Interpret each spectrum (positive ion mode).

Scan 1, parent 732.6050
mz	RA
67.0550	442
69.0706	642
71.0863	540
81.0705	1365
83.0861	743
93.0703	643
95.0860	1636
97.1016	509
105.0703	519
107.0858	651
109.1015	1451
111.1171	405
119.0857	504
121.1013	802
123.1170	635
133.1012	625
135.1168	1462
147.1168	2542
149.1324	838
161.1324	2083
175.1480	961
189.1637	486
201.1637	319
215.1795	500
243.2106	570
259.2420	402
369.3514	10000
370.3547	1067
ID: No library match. No formula scored well. By mass alone: 149.1324 C11H17+, 147.1168 C11H15+, 135.1168 C10H15+, 133.1012 C10H13+, 123.1170 C9H15+, 121.1013 C9H13+, 119.0857 C9H11+, 109.1015 C8H13+, 107.0858 C8H11+, 105.0703 C8H9+, 97.1016 C7H13+, 95.0860 C7H11+, 93.0703 C7H9+, 83.0861 C6H11+, 81.0705 C6H9+, 71.0863 C5H11+, 69.0706 C5H9+. Retention time: 18.2 min.

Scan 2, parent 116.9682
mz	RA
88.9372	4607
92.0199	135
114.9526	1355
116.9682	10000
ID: Reads as inorganic or metal-containing ion. Estimated probability 0.80. Retention time: 18.2 min.

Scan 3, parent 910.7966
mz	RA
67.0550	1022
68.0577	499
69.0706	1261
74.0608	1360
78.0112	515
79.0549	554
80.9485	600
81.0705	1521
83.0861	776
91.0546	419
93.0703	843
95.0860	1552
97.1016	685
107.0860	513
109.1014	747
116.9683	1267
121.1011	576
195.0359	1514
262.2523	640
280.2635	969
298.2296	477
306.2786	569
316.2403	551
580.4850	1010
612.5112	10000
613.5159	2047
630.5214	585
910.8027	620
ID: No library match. No formula scored well. By mass alone: 121.1011 C9H13+, 109.1014 C8H13+, 107.0860 C8H11+, 97.1016 C7H13+, 95.0860 C7H11+, 93.0703 C7H9+, 83.0861 C6H11+, 81.0705 C6H9+, 79.0549 C6H7+, 74.0608 C3H8NO+, 69.0706 C5H9+. Retention time: 18.2 min.

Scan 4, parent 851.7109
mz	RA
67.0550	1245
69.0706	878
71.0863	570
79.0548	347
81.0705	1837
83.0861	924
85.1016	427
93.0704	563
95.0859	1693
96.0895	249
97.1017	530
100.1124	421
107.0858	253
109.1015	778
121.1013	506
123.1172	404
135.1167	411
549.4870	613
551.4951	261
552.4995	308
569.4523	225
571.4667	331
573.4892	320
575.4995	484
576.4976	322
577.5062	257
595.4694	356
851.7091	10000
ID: C53H96NaO6+; most likely C53H96O6 as [M+Na]+. No structure assigned. Likely class: Glycerolipids. A better scan would help confirm this. Estimated probability 0.88. Retention time: 18.2 min.
Assigned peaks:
m/z 851.7091 precursor
m/z 573.4892 C37H65O4+
m/z 549.4870 C33H66NaO4+
m/z 135.1167 C10H15+
m/z 123.1172 C9H15+
m/z 121.1013 C9H13+
m/z 109.1015 C8H13+
m/z 107.0858 C8H11+
m/z 97.1017 C7H13+
m/z 95.0859 C7H11+
m/z 93.0704 C7H9+
m/z 85.1016 C6H13+
m/z 83.0861 C6H11+
m/z 81.0705 C6H9+
m/z 79.0548 C6H7+
m/z 71.0863 C5H11+
m/z 69.0706 C5H9+
m/z 67.0550 C5H7+

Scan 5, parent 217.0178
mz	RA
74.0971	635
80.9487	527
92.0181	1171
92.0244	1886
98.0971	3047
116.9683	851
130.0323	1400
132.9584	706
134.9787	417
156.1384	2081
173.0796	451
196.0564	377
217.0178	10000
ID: Reads as inorganic or metal-containing ion. A better scan would help confirm this. Estimated probability 0.78. Retention time: 18.3 min.

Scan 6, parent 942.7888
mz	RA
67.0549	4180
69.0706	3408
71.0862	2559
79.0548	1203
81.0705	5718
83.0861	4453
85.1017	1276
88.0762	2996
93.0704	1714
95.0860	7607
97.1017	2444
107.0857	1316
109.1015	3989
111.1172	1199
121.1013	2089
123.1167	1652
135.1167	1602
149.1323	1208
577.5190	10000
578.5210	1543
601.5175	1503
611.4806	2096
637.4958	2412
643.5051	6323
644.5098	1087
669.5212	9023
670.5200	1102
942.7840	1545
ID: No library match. No formula scored well. By mass alone: 123.1167 C9H15+, 121.1013 C9H13+, 111.1172 C8H15+, 109.1015 C8H13+, 107.0857 C8H11+, 97.1017 C7H13+, 95.0860 C7H11+, 93.0704 C7H9+, 88.0762 C4H10NO+, 85.1017 C6H13+, 83.0861 C6H11+, 81.0705 C6H9+, 79.0548 C6H7+, 71.0862 C5H11+, 67.0549 C5H7+. Retention time: 18.3 min.

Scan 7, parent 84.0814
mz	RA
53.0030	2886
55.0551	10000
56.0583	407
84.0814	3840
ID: Tentative composition C5H10N+. Estimated probability 0.85. Retention time: 18.3 min.
Assigned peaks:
m/z 84.0814 precursor
m/z 55.0551 C4H7+ loss of CH3N

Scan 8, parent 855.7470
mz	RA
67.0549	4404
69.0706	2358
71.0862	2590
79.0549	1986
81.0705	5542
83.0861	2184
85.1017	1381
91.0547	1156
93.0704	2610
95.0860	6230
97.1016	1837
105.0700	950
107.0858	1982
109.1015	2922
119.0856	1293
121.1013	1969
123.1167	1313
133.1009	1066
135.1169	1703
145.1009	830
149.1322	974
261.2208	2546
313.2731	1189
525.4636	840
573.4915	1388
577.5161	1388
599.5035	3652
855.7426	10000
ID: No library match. No formula scored well. By mass alone: 135.1169 C10H15+, 123.1167 C9H15+, 121.1013 C9H13+, 119.0856 C9H11+, 109.1015 C8H13+, 107.0858 C8H11+, 105.0700 C8H9+, 97.1016 C7H13+, 95.0860 C7H11+, 93.0704 C7H9+, 91.0547 C7H7+, 85.1017 C6H13+, 83.0861 C6H11+, 81.0705 C6H9+, 79.0549 C6H7+, 71.0862 C5H11+, 69.0706 C5H9+, 67.0549 C5H7+. Often a marker: 91.0547 (benzyl or tropylium); isomers are possible. Retention time: 18.3 min.

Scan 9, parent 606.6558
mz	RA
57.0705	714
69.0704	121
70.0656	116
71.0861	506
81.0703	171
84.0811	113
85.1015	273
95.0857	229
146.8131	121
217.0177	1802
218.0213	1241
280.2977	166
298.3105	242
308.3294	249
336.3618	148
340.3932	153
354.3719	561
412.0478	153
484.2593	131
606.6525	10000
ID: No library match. No formula scored well. By mass alone: 95.0857 C7H11+, 85.1015 C6H13+, 84.0811 C5H10N+, 81.0703 C6H9+, 71.0861 C5H11+, 70.0656 C4H8N+, 69.0704 C5H9+, 57.0705 C4H9+. Retention time: 18.3 min.

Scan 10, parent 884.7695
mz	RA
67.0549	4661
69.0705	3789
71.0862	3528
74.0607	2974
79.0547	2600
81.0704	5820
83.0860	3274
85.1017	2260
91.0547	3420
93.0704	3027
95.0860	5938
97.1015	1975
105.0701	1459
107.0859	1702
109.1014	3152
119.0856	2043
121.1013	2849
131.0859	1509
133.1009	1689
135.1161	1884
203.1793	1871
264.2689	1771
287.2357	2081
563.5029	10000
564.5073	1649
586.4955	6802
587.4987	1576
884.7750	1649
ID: Tentative composition C56H102NO6+. Estimated probability 0.80. Retention time: 18.4 min.
Assigned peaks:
m/z 884.7750 precursor
m/z 586.4955 C38H66O4+•
m/z 264.2689 C18H34N+
m/z 203.1793 C15H23+
m/z 133.1009 C10H13+
m/z 131.0859 C10H11+
m/z 121.1013 C9H13+
m/z 119.0856 C9H11+
m/z 109.1014 C8H13+
m/z 107.0859 C8H11+
m/z 105.0701 C8H9+
m/z 97.1015 C7H13+
m/z 95.0860 C7H11+
m/z 93.0704 C7H9+
m/z 91.0547 C7H7+
m/z 85.1017 C6H13+
m/z 83.0860 C6H11+
m/z 81.0704 C6H9+
m/z 79.0547 C6H7+
m/z 71.0862 C5H11+
m/z 69.0705 C5H9+
m/z 67.0549 C5H7+

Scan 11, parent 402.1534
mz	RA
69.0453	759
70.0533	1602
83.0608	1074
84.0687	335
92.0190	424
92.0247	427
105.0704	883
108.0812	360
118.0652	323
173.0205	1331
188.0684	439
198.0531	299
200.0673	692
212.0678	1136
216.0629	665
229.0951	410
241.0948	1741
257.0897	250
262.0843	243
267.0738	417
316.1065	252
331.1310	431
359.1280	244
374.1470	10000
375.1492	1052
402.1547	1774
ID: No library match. No formula scored well. By mass alone: 105.0704 C8H9+, 83.0608 C4H7N2+, 69.0453 C3H5N2+. Retention time: 18.4 min.

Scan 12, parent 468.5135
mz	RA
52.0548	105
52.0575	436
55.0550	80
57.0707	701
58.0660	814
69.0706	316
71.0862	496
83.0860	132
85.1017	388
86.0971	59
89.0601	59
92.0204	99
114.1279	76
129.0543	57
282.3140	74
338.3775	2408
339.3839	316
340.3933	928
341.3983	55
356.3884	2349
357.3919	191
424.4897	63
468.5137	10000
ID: C31H66NO+; most likely C31H66NO as [M]+. No structure assigned. Retention time: 18.4 min.

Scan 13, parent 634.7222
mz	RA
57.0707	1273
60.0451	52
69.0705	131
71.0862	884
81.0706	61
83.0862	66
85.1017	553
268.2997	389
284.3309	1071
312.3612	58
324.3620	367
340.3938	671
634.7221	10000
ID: Tentatively heptadecyl-tri(nonyl)azanium, CCCCCCCCCCCCCCCCC[N+](CCCCCCCCC)(CCCCCCCCC)CCCCCCCCC or a related isomer (C44H92N, [M]+). Likely class: Organonitrogen compounds. Estimated probability 0.51. Retention time: 18.4 min.
Assigned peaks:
m/z 634.7221 precursor
m/z 340.3938 C23H50N+
m/z 85.1017 C6H13+
m/z 83.0862 C6H11+
m/z 71.0862 C5H11+
m/z 69.0705 C5H9+
m/z 57.0707 C4H9+

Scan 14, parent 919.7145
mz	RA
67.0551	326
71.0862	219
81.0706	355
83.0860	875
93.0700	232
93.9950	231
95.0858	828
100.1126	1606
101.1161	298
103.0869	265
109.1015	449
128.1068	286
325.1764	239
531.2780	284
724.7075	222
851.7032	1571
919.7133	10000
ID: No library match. No formula scored well. By mass alone: 109.1015 C8H13+, 103.0869 C4H11N2O+, 100.1126 C6H14N+, 95.0858 C7H11+, 93.0700 C7H9+, 83.0860 C6H11+, 81.0706 C6H9+, 71.0862 C5H11+. Retention time: 18.4 min.

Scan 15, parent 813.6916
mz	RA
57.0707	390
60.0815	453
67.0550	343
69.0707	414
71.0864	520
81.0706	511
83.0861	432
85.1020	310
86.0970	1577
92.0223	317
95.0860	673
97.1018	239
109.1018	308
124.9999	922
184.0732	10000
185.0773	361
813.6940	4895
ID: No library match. No formula scored well. By mass alone: 95.0860 C7H11+, 86.0970 C5H12N+, 81.0706 C6H9+. Retention time: 18.4 min.

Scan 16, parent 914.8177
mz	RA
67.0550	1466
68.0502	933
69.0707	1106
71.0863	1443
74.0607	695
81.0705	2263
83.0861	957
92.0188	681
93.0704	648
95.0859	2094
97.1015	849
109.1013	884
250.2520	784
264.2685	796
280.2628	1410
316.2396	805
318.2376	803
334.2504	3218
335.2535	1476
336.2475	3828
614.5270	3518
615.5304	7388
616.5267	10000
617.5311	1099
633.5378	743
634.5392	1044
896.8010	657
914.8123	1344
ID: Ion formula C58H108NO6+; adduct and structure open. Retention time: 18.4 min.

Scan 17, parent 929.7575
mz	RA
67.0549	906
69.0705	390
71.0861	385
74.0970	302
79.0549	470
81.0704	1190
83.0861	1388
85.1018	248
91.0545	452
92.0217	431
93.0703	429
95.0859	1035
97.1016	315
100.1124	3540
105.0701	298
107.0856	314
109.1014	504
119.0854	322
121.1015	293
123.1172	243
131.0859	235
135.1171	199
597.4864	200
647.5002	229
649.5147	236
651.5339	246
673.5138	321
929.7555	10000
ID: Tentative composition C59H102NaO6+. Estimated probability 0.83. Retention time: 18.4 min.
Assigned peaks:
m/z 929.7555 precursor
m/z 651.5339 C41H72NaO4+
m/z 597.4864 C37H66NaO4+
m/z 135.1171 C10H15+
m/z 131.0859 C10H11+
m/z 123.1172 C9H15+
m/z 121.1015 C9H13+
m/z 119.0854 C9H11+
m/z 109.1014 C8H13+
m/z 107.0856 C8H11+
m/z 105.0701 C8H9+
m/z 97.1016 C7H13+
m/z 95.0859 C7H11+
m/z 93.0703 C7H9+
m/z 91.0545 C7H7+
m/z 85.1018 C6H13+
m/z 83.0861 C6H11+
m/z 81.0704 C6H9+
m/z 79.0549 C6H7+
m/z 71.0861 C5H11+
m/z 69.0705 C5H9+
m/z 67.0549 C5H7+

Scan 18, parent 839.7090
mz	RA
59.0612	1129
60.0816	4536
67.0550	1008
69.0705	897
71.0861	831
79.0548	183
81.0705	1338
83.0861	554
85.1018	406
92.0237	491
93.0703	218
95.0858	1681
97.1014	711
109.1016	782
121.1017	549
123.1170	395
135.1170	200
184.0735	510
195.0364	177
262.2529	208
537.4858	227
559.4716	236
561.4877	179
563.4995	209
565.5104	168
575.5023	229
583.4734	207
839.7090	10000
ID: Tentative composition C52H96NaO6+. Estimated probability 0.54. Retention time: 18.4 min.
Assigned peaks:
m/z 839.7090 precursor
m/z 575.5023 C35H68NaO4+
m/z 559.4716 C34H64NaO4+
m/z 537.4858 C32H66NaO4+
m/z 184.0735 C9H12O4+•
m/z 135.1170 C10H15+
m/z 123.1170 C9H15+
m/z 121.1017 C9H13+
m/z 109.1016 C8H13+
m/z 97.1014 C7H13+
m/z 95.0858 C7H11+
m/z 93.0703 C7H9+
m/z 85.1018 C6H13+
m/z 83.0861 C6H11+
m/z 81.0705 C6H9+
m/z 79.0548 C6H7+
m/z 71.0861 C5H11+
m/z 69.0705 C5H9+
m/z 67.0550 C5H7+

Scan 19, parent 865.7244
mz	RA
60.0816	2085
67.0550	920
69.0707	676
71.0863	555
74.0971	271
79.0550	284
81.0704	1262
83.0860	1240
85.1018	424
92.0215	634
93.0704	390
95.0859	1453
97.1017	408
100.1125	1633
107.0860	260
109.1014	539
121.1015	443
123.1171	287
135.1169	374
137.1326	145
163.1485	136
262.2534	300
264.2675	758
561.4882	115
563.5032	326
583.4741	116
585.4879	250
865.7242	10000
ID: Ion formula C54H98NaO6+; adduct and structure open. Likely class: Glycerolipids. Estimated probability 0.91. Retention time: 18.5 min.
Assigned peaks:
m/z 865.7242 precursor
m/z 583.4741 C38H63O4+
m/z 163.1485 C12H19+
m/z 137.1326 C10H17+
m/z 135.1169 C10H15+
m/z 123.1171 C9H15+
m/z 121.1015 C9H13+
m/z 109.1014 C8H13+
m/z 107.0860 C8H11+
m/z 97.1017 C7H13+
m/z 95.0859 C7H11+
m/z 93.0704 C7H9+
m/z 85.1018 C6H13+
m/z 83.0860 C6H11+
m/z 81.0704 C6H9+
m/z 79.0550 C6H7+
m/z 71.0863 C5H11+
m/z 69.0707 C5H9+
m/z 67.0550 C5H7+

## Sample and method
Source: Homo sapiens
Instrument: Q-Exactive MS
Study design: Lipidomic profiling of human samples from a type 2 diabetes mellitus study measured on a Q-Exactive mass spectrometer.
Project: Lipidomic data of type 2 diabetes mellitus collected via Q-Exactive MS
Tags: metabolomics
